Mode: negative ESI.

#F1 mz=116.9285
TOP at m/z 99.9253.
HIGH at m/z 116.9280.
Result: Reads as inorganic or metal-containing ion. A better scan would help confirm this. Estimated probability 0.78. tR 2.1 min. CE 35.

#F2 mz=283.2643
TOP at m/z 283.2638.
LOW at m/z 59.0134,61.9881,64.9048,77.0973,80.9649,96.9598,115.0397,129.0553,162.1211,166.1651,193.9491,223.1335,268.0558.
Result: Ion formula C18H35O2-; adduct and structure open. tR 2.1 min. CE 35.

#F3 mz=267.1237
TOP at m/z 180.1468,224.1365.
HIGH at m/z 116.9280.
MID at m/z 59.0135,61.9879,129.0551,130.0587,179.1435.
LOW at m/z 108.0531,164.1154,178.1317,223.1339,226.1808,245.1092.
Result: Best ion formula, uncertain: C14H19O5-. Some main peaks are unassigned, so the spectrum may be mixed. tR 2.1 min. CE 35.

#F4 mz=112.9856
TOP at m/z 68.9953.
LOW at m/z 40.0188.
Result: [M-H]- of C2HF3O2; a weak lead is Trifluoroacetic acid, O=C(O)C(F)(F)F or something close to it. Class: Carboxylic acids and derivatives. Estimated probability 0.52. tR 2.1 min. CE 35.
Peaks:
- 68.9953 = CF3- loss of CO2
Chance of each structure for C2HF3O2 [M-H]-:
- 49% Trifluoroacetic acid, O=C(O)C(F)(F)F
- 51% not listed

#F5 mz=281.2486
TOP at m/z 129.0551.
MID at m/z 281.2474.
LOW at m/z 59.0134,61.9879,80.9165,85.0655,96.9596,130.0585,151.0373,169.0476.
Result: Ion formula C18H33O2-; adduct and structure open. A better scan would help confirm this. Some main peaks are unassigned, so the spectrum may be mixed. tR 2.1 min. CE 35.

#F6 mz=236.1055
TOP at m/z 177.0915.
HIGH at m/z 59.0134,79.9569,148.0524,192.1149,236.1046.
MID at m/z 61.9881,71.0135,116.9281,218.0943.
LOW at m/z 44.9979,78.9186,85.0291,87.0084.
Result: Ranked ion formulas (unconfirmed): C9H19NO4P-, score 0.23. Mass differences fit H2O to 218.0943, CO2 to 192.1149. Low-mass fragments fit 87.0084 C3H3O3-, 85.0291 C4H5O2-, 71.0135 C3H3O2-, 59.0134 C2H3O2-. tR 2.1 min. CE 35.

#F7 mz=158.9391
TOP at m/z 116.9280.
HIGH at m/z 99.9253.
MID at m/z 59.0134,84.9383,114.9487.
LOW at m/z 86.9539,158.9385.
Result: Reads as inorganic or metal-containing ion. Estimated probability 0.80. tR 2.1 min. CE 35.

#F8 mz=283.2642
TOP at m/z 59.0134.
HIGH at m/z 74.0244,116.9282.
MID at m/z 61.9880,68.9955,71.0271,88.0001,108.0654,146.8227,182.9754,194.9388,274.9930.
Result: Ion formula C18H35O2-; adduct and structure open. Some main peaks are unassigned, so the spectrum may be mixed. tR 2.1 min. CE 35.

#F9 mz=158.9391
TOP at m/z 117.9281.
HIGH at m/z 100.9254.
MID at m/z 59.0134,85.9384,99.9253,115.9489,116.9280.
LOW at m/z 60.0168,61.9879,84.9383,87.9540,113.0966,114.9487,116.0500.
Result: Reads as inorganic or metal-containing ion. Estimated probability 0.80. tR 2.2 min. CE 35.

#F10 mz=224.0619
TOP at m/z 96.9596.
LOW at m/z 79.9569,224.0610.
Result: Reads as multiply charged ion. This ion alone may not settle the call. Estimated probability 0.90. tR 2.2 min. CE 35.

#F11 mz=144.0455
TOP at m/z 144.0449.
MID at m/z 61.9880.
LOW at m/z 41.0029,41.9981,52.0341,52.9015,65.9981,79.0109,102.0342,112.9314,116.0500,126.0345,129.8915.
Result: Ion formula C9H6NO-; adduct and structure open. tR 2.2 min. CE 35.

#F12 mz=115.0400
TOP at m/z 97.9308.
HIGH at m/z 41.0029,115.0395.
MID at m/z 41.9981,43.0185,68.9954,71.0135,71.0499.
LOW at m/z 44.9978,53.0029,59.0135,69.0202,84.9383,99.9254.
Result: Ion formula C5H7O3-; adduct and structure open. tR 2.2 min. CE 35.

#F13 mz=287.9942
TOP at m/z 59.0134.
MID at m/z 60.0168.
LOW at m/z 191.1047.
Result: Ranked ion formulas (unconfirmed): C8H8N3O5P2-, score 0.10. Low-mass fragments fit 59.0134 C2H3O2-. tR 2.2 min. CE 35.

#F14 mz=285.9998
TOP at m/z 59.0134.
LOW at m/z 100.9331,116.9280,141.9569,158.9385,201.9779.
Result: Ranked ion formulas (unconfirmed): C5H10N3O7P2-, score 0.20. Low-mass fragments fit 59.0134 C2H3O2-. tR 2.2 min. CE 35.

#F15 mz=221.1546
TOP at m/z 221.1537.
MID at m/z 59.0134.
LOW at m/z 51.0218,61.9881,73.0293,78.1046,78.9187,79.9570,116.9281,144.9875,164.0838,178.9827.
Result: Ion formula C14H21O2-; adduct and structure open. A better scan would help confirm this. Estimated probability 0.96. tR 2.2 min. CE 35.
Peaks:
- 59.0134 = C2H3O2- loss of C12H18
- 73.0293 = C3H5O2- loss of C11H16
- 164.0838 = C10H12O2-•
- 221.1537 = precursor

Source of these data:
Species: Homo sapiens
MS platform: Thermo Orbitrap Fusion Lumos Tribrid
Preparation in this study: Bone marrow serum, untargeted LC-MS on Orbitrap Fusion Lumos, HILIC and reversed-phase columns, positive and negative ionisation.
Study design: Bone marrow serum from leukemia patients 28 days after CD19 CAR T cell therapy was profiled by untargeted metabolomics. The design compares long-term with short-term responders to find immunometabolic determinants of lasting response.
Sample: clinical group: leukemia, short-term responder to CD19 CAR T therapy; treatment: CD19 CAR T cell therapy; method: HILIC negative; material: bone marrow serum; time: day 28 after CAR T infusion
Data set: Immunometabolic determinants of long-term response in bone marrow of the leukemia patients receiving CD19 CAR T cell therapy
